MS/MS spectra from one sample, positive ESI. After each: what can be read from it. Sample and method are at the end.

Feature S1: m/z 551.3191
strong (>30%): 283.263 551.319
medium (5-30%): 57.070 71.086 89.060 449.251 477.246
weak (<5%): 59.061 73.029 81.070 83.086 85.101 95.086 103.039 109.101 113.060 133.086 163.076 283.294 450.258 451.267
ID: C28H48NaO9+; most likely C28H48O9 as [M+Na]+. No structure assigned. Elutes at 5.2 min.
Annotated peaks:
57.070 C4H9+
71.086 C5H11+
81.070 C6H9+
85.101 C6H13+
89.060 C4H9O2+
95.086 C7H11+
109.101 C8H13+
113.060 C6H9O2+
133.086 C6H13O3+
163.076 C10H11O2+
283.263 C18H35O2+
449.251 C23H38NaO7+
477.246 C24H38NaO8+ loss of C4H10O
551.319 C28H48NaO9+ precursor

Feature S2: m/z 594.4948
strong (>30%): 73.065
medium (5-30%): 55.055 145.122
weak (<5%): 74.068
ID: Ion formula probably C32H68NO8+. Elutes at 5.2 min.
Annotated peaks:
55.055 C4H7+
73.065 C4H9O+
145.122 C8H17O2+
Possible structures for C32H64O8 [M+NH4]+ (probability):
1,6,11,16,21,26,31,36-octaoxacyclotetracontane, C1CCOCCCCOCCCCOCCCCOCCCCOCCCCOCCCCOCCCCOC1: 0.32
something else: 0.68

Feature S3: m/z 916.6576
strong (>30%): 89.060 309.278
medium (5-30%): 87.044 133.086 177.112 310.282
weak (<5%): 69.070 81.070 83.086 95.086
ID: Likely CCCCCCCCC=CCCCCCCCC(=O)OCCOCCOCCOCCOCCOCCOCCOCCOCCOCCOCCOCCOCCOCCO or a close isomer (C46H90O16, [M+NH4]+). Elutes at 5.2 min.
Annotated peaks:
69.070 C5H9+
81.070 C6H9+
87.044 C4H7O2+
89.060 C4H9O2+
133.086 C6H13O3+
177.112 C8H17O4+
309.278 C20H37O2+
Possible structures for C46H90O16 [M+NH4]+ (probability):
CCCCCCCCC=CCCCCCCCC(=O)OCCOCCOCCOCCOCCOCCOCCOCCOCCOCCOCCOCCOCCOCCO: 0.73
something else: 0.27

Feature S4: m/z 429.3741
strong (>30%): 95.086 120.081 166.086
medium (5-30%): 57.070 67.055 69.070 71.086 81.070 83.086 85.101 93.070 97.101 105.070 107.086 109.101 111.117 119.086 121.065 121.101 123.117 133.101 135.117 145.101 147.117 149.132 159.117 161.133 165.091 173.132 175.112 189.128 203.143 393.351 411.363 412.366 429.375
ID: Mass differences fit H2O to 411.363. Small ions: 173.132 C13H17+, 161.133 C12H17+, 159.117 C12H15+, 149.132 C11H17+, 147.117 C11H15+, 145.101 C11H13+, 135.117 C10H15+, 133.101 C10H13+, 123.117 C9H15+, 121.101 C9H13+, 120.081 C8H10N+, 119.086 C9H11+, 111.117 C8H15+, 109.101 C8H13+, 107.086 C8H11+, 105.070 C8H9+, 97.101 C7H13+, 95.086 C7H11+, 93.070 C7H9+, 85.101 C6H13+, 83.086 C6H11+, 81.070 C6H9+, 71.086 C5H11+, 69.070 C5H9+, 67.055 C5H7+, 57.070 C4H9+. Commonly read as 120.081 (phenylalanine immonium), though other structures fit. No confident formula. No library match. Elutes at 5.2 min.

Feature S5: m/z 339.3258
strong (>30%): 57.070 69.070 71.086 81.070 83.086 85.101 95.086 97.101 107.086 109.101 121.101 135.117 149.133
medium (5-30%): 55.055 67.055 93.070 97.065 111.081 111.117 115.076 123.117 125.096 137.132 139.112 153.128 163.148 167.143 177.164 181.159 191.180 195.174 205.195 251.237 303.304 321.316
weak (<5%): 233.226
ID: [M+H-H2O]+ of C22H44O3; a weak lead is 8-hydroxydocosanoic acid, CCCCCCCCCCCCCCC(O)CCCCCCC(=O)O or something close to it. Likely class: Fatty Acyls. Elutes at 5.2 min.
Annotated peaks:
55.055 C4H7+
57.070 C4H9+
67.055 C5H7+
69.070 C5H9+
71.086 C5H11+
81.070 C6H9+
83.086 C6H11+
85.101 C6H13+
93.070 C7H9+
95.086 C7H11+
97.065 C6H9O+
97.101 C7H13+
107.086 C8H11+
109.101 C8H13+
111.081 C7H11O+
111.117 C8H15+
115.076 C6H11O2+
121.101 C9H13+
123.117 C9H15+
125.096 C8H13O+
135.117 C10H15+
137.132 C10H17+
139.112 C9H15O+
149.133 C11H17+
153.128 C10H17O+
163.148 C12H19+
167.143 C11H19O+
177.164 C13H21+
181.159 C12H21O+
195.174 C13H23O+
251.237 C17H31O+ loss of C5H12O
303.304 C22H39+ loss of 2 H2O
321.316 C22H41O+ loss of H2O

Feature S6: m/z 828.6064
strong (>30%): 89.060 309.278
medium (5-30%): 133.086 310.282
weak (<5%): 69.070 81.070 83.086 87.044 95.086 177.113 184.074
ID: [M+NH4]+ of C42H82O14; a weak lead is CCCCCCCCC=CCCCCCCCC(=O)OCCOCCOCCOCCOCCOCCOCCOCCOCCOCCOCCOCCO or something close to it. Elutes at 5.3 min.
Annotated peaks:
87.044 C4H7O2+
89.060 C4H9O2+
95.086 C7H11+
133.086 C6H13O3+
177.113 C8H17O4+
309.278 C20H37O2+
Possible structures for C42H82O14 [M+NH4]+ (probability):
CCCCCCCCC=CCCCCCCCC(=O)OCCOCCOCCOCCOCCOCCOCCOCCOCCOCCOCCOCCO: 0.69
something else: 0.31

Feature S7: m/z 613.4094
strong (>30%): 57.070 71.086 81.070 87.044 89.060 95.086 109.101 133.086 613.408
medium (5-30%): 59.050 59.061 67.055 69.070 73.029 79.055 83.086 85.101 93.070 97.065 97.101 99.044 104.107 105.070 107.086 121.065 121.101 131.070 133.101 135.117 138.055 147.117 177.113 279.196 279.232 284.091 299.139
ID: C35H58NaO7+; most likely C35H58O7 as [M+Na]+. No structure assigned. Another ion of the same compound would help confirm this. Elutes at 5.3 min.
Annotated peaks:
57.070 C4H9+
59.050 C3H7O+
67.055 C5H7+
69.070 C5H9+
71.086 C5H11+
73.029 C3H5O2+
79.055 C6H7+
81.070 C6H9+
83.086 C6H11+
85.101 C6H13+
87.044 C4H7O2+
93.070 C7H9+
95.086 C7H11+
97.065 C6H9O+
97.101 C7H13+
99.044 C5H7O2+
105.070 C8H9+
107.086 C8H11+
109.101 C8H13+
121.065 C8H9O+
121.101 C9H13+
131.070 C6H11O3+
133.101 C10H13+
135.117 C10H15+
147.117 C11H15+
279.196 C17H27O3+
279.232 C18H31O2+
613.408 C35H58NaO7+ precursor

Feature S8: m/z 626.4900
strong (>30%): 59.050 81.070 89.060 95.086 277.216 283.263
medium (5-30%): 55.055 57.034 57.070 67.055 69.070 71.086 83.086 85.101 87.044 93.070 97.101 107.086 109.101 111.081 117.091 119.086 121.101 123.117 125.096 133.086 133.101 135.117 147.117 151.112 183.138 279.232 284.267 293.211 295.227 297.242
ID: Small ions: 147.117 C11H15+, 135.117 C10H15+, 133.101 C10H13+, 123.117 C9H15+, 121.101 C9H13+, 119.086 C9H11+, 109.101 C8H13+, 107.086 C8H11+, 97.101 C7H13+, 95.086 C7H11+, 93.070 C7H9+, 89.060 C4H9O2+, 87.044 C4H7O2+, 85.101 C6H13+, 83.086 C6H11+, 81.070 C6H9+, 71.086 C5H11+, 69.070 C5H9+, 67.055 C5H7+, 59.050 C3H7O+, 57.070 C4H9+, 57.034 C3H5O+, 55.055 C4H7+. Commonly read as 89.060 (polyethylene glycol unit), though other structures fit. No confident formula. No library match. Elutes at 5.3 min.

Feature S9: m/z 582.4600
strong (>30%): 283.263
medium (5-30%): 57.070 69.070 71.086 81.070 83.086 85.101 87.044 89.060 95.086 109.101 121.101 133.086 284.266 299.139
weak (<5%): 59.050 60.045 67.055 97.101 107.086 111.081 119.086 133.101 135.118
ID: [M+NH4]+ of C30H60O9; a weak lead is CCCCCCCCCCCCCCCC(=O)OCCOCCOCCOCCOCCOCCOCCO or something close to it. Elutes at 5.3 min.
Annotated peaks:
57.070 C4H9+
59.050 C3H7O+
69.070 C5H9+
71.086 C5H11+
81.070 C6H9+
83.086 C6H11+
85.101 C6H13+
87.044 C4H7O2+
89.060 C4H9O2+
95.086 C7H11+
97.101 C7H13+
107.086 C8H11+
109.101 C8H13+
121.101 C9H13+
133.086 C6H13O3+
133.101 C10H13+
283.263 C18H35O2+
Possible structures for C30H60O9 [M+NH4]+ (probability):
CCCCCCCCCCCCCCCC(=O)OCCOCCOCCOCCOCCOCCOCCO: 0.69
something else: 0.31

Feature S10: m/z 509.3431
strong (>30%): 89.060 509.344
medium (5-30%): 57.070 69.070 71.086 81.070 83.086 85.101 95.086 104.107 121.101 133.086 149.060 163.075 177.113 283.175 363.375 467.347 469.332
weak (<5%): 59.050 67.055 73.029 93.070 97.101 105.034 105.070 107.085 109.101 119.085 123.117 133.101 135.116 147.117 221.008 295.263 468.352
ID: Ion formula probably C27H50NaO7+. Elutes at 5.3 min.
Annotated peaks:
57.070 C4H9+
59.050 C3H7O+
67.055 C5H7+
69.070 C5H9+
71.086 C5H11+
73.029 C3H5O2+
81.070 C6H9+
83.086 C6H11+
85.101 C6H13+
93.070 C7H9+
95.086 C7H11+
97.101 C7H13+
105.034 C7H5O+
105.070 C8H9+
107.085 C8H11+
109.101 C8H13+
119.085 C9H11+
121.101 C9H13+
123.117 C9H15+
133.101 C10H13+
135.116 C10H15+
147.117 C11H15+
149.060 C9H9O2+
163.075 C10H11O2+
283.175 C12H27O7+
295.263 C19H35O2+
509.344 C27H50NaO7+ precursor

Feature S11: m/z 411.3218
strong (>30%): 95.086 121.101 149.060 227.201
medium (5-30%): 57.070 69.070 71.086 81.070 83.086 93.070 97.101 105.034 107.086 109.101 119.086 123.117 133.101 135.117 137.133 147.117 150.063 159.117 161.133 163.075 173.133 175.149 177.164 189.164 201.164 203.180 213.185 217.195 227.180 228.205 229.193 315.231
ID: Tentative formulas, best first: C23H43N2O4+ (score 0.70, explains 96%). The first would be C23H42N2O4 as [M+H]+. Assuming C23H43N2O4+: peaks explained: 315.231 C21H31O2+, 227.201 C14H27O2+, 217.195 C16H25+, 213.185 C13H25O2+, 203.180 C15H23+, 201.164 C15H21+, 189.164 C14H21+, 177.164 C13H21+, 175.149 C13H19+, 173.133 C13H17+, 163.075 C10H11O2+, 161.133 C12H17+, 159.117 C12H15+, 149.060 C9H9O2+, 147.117 C11H15+, 137.133 C10H17+, 135.117 C10H15+, 133.101 C10H13+, 123.117 C9H15+, 121.101 C9H13+, 119.086 C9H11+, 109.101 C8H13+, 107.086 C8H11+, 105.034 C7H5O+, 97.101 C7H13+, 95.086 C7H11+, 93.070 C7H9+, 83.086 C6H11+, 81.070 C6H9+, 71.086 C5H11+, 69.070 C5H9+, 57.070 C4H9+. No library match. Elutes at 5.3 min.

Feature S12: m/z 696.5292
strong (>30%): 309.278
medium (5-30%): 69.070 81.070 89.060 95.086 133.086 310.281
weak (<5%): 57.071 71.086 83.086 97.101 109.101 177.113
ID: [M+NH4]+ of C36H70O11; a weak lead is CCCCCCCCC=CCCCCCCCC(=O)OCCOCCOCCOCCOCCOCCOCCOCCOCCO or something close to it. Likely class: Fatty Acyls. Elutes at 5.3 min.
Annotated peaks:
57.071 C4H9+
69.070 C5H9+
71.086 C5H11+
81.070 C6H9+
83.086 C6H11+
89.060 C4H9O2+
95.086 C7H11+
97.101 C7H13+
109.101 C8H13+
133.086 C6H13O3+
309.278 C20H37O2+
Possible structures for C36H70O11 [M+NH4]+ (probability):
CCCCCCCCC=CCCCCCCCC(=O)OCCOCCOCCOCCOCCOCCOCCOCCOCCO: 0.65
something else: 0.35

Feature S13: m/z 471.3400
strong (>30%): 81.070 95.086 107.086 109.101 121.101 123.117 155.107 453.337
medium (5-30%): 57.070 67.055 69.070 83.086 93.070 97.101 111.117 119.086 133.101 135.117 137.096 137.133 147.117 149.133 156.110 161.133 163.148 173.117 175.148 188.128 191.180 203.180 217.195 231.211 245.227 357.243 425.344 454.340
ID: Small ions: 163.148 C12H19+, 161.133 C12H17+, 149.133 C11H17+, 147.117 C11H15+, 137.133 C10H17+, 135.117 C10H15+, 133.101 C10H13+, 123.117 C9H15+, 121.101 C9H13+, 119.086 C9H11+, 111.117 C8H15+, 109.101 C8H13+, 107.086 C8H11+, 97.101 C7H13+, 95.086 C7H11+, 93.070 C7H9+, 83.086 C6H11+, 81.070 C6H9+, 69.070 C5H9+, 67.055 C5H7+, 57.070 C4H9+. No confident formula. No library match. Elutes at 5.3 min.

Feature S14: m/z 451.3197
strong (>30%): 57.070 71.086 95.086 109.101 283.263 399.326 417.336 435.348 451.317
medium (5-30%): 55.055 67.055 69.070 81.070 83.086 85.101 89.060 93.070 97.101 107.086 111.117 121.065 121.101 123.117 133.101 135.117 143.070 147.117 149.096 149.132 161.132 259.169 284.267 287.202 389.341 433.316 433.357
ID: Small ions: 161.132 C12H17+, 149.132 C11H17+, 147.117 C11H15+, 135.117 C10H15+, 133.101 C10H13+, 123.117 C9H15+, 121.101 C9H13+, 111.117 C8H15+, 109.101 C8H13+, 107.086 C8H11+, 97.101 C7H13+, 95.086 C7H11+, 93.070 C7H9+, 89.060 C4H9O2+, 85.101 C6H13+, 83.086 C6H11+, 81.070 C6H9+, 71.086 C5H11+, 69.070 C5H9+, 67.055 C5H7+, 57.070 C4H9+, 55.055 C4H7+. No confident formula. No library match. Elutes at 5.3 min.

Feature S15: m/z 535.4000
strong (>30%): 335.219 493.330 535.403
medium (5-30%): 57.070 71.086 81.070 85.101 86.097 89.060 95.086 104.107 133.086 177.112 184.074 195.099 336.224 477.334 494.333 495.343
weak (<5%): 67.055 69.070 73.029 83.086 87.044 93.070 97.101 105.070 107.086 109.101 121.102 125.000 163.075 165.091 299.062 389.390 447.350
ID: Small ions: 121.102 C9H13+, 109.101 C8H13+, 105.070 C8H9+, 104.107 C5H14NO+, 97.101 C7H13+, 95.086 C7H11+, 89.060 C4H9O2+, 87.044 C4H7O2+, 86.097 C5H12N+, 85.101 C6H13+, 83.086 C6H11+, 81.070 C6H9+, 71.086 C5H11+, 69.070 C5H9+, 57.070 C4H9+. Commonly read as 104.107 (choline), 89.060 (polyethylene glycol unit), though other structures fit. No confident formula. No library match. Elutes at 5.3 min.

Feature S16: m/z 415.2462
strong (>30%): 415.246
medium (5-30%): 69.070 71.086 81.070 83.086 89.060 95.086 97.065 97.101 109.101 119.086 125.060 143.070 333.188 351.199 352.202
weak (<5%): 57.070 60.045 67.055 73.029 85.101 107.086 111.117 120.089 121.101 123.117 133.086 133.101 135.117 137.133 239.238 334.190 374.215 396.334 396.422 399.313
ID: Small ions: 137.133 C10H17+, 135.117 C10H15+, 133.101 C10H13+, 123.117 C9H15+, 121.101 C9H13+, 119.086 C9H11+, 111.117 C8H15+, 109.101 C8H13+, 107.086 C8H11+, 97.101 C7H13+, 95.086 C7H11+, 89.060 C4H9O2+, 85.101 C6H13+, 83.086 C6H11+, 81.070 C6H9+, 73.029 C3H5O2+, 71.086 C5H11+, 69.070 C5H9+, 67.055 C5H7+, 60.045 C2H6NO+, 57.070 C4H9+. Commonly read as 89.060 (polyethylene glycol unit), though other structures fit. No confident formula. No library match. Elutes at 5.3 min.

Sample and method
Organism or sample type: Homo sapiens
Mass spectrometer: Q Exactive
Method: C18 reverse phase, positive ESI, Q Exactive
Material: feces
Time: day 7
Extract: ethanol-water (9:1)
Keywords: SEED, untargeted metabolomics, fecal
MassIVE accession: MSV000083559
